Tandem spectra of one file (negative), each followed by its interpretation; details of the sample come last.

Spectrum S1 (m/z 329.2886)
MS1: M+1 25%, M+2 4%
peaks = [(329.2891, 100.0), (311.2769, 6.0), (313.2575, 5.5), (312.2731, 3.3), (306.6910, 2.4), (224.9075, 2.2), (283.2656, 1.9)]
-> Best ion formula, uncertain: C20H41OS-. This scan alone may not settle the call. Eluted at 507 s.
Peak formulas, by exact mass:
- 311.2769: C20H39S-
- 313.2575: C19H37OS-
- 329.2891: C20H41OS- precursor

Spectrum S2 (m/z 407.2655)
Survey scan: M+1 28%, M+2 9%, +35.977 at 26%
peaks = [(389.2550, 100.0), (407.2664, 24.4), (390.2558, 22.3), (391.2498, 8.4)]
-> Best ion formula, uncertain: C20H39O8-. This scan alone may not settle the call. Eluted at 508 s.
Peak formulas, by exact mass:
- 389.2550: C20H37O7-
- 407.2664: C20H39O8- precursor

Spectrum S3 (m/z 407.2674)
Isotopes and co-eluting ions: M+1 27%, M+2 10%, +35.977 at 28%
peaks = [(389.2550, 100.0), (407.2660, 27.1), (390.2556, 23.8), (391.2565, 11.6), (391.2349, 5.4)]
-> Best ion formula, uncertain: C20H39O8-. This scan alone may not settle the call. Eluted at 509 s.
Peak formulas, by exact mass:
- 389.2550: C20H37O7-
- 391.2349: C19H35O8-
- 407.2660: C20H39O8- precursor

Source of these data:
Mass spectrometer: Bruker timsTOF
Sample metadata: run type: blank
Dataset: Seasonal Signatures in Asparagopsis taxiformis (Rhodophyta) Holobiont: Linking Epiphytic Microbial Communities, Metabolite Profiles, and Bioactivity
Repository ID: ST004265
